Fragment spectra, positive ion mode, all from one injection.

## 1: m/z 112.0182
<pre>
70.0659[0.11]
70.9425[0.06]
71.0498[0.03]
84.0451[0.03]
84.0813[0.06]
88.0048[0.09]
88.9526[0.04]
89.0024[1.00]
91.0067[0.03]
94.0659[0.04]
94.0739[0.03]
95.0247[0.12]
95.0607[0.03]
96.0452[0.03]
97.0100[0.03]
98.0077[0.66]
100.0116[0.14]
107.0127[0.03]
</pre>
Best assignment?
Formula: undetermined. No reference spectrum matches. RT = 12.8 min

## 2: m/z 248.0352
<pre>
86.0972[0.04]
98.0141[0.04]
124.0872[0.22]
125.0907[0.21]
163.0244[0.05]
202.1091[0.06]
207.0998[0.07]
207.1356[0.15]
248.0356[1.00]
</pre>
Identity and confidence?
Small ions: 124.0872 C6H10N3+. Formula: undetermined. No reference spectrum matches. RT = 12.8 min

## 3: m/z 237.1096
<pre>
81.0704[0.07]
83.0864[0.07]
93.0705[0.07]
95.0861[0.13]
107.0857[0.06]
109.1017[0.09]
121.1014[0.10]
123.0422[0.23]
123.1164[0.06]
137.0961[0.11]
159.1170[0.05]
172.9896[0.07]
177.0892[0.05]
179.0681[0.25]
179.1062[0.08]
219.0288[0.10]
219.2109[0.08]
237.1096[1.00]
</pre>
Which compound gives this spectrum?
Likely formula C11H18O4 ([M+Na]+, ion C11H18NaO4+). (p = 0.79). RT = 12.8 min.
Fragment ions: 81.0704 C6H9+; 83.0864 C6H11+; 93.0705 C7H9+; 95.0861 C7H11+; 107.0857 C8H11+; 109.1017 C8H13+; 121.1014 C9H13+; 123.0422 C5H8NaO2+; 123.1164 C9H15+; 137.0961 C9H13O+; 177.0892 C9H14NaO2+; 179.0681 C8H12NaO3+; 237.1096 C11H18NaO4+ precursor

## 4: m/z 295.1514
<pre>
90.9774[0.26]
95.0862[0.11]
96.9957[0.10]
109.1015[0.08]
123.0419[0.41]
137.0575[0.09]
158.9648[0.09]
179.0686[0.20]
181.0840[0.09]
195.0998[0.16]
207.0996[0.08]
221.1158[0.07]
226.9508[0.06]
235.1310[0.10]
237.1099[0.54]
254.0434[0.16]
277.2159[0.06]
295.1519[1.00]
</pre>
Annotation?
Best ion formula, uncertain: C14H24NaO5+. (p = 0.58). RT = 12.8 min.
Fragment ions: 95.0862 C7H11+; 109.1015 C8H13+; 123.0419 C5H8NaO2+; 137.0575 C6H10NaO2+; 179.0686 C8H12NaO3+; 181.0840 C8H14NaO3+; 195.0998 C9H16NaO3+; 207.0996 C10H16NaO3+; 221.1158 C11H18NaO3+; 235.1310 C12H20NaO3+; 237.1099 C11H18NaO4+; 295.1519 C14H24NaO5+ precursor

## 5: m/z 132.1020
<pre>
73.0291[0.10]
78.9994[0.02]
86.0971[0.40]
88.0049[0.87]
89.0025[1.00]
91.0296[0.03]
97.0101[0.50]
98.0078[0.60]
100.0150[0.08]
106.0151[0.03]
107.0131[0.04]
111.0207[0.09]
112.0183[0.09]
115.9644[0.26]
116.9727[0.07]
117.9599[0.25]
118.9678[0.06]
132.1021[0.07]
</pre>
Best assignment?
Likely formula C6H13NO2 ([M+H]+, ion C6H14NO2+). Some main peaks are unassigned, so the spectrum may be mixed. RT = 12.8 min

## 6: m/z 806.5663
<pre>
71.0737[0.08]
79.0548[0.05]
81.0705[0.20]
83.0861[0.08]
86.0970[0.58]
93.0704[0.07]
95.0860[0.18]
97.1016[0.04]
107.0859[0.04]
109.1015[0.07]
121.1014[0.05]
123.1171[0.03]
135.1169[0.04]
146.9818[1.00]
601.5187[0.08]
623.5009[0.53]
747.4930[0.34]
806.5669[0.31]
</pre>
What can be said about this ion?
Likely formula C44H82NO8P ([M+Na]+, ion C44H82NNaO8P+). (p = 0.82). RT = 12.9 min.
Fragment ions: 79.0548 C6H7+; 81.0705 C6H9+; 83.0861 C6H11+; 86.0970 C5H12N+; 93.0704 C7H9+; 95.0860 C7H11+; 107.0859 C8H11+; 109.1015 C8H13+; 121.1014 C9H13+; 146.9818 C2H5NaO4P+; 601.5187 C37H70NaO4+; 806.5669 C44H82NNaO8P+ precursor

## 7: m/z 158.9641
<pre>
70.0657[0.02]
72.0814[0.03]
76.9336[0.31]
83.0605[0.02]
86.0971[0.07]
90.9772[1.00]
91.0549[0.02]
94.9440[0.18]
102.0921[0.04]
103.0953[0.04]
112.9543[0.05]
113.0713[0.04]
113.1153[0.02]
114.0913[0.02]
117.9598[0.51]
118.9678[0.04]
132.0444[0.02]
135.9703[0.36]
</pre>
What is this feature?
Likely inorganic or metal-containing ion. (p = 0.80). RT = 12.9 min

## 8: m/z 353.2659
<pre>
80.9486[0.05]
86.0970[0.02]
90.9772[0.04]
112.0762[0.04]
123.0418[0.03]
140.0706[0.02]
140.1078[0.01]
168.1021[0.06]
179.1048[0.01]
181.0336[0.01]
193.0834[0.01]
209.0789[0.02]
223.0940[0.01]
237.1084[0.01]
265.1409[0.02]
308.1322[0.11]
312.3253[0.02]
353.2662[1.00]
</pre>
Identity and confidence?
Small ions: 140.1078 C8H14NO+, 112.0762 C6H10NO+, 86.0970 C5H12N+. Formula: undetermined. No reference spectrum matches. RT = 12.9 min

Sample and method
MS platform: Q Exactive
Run type: blank
Data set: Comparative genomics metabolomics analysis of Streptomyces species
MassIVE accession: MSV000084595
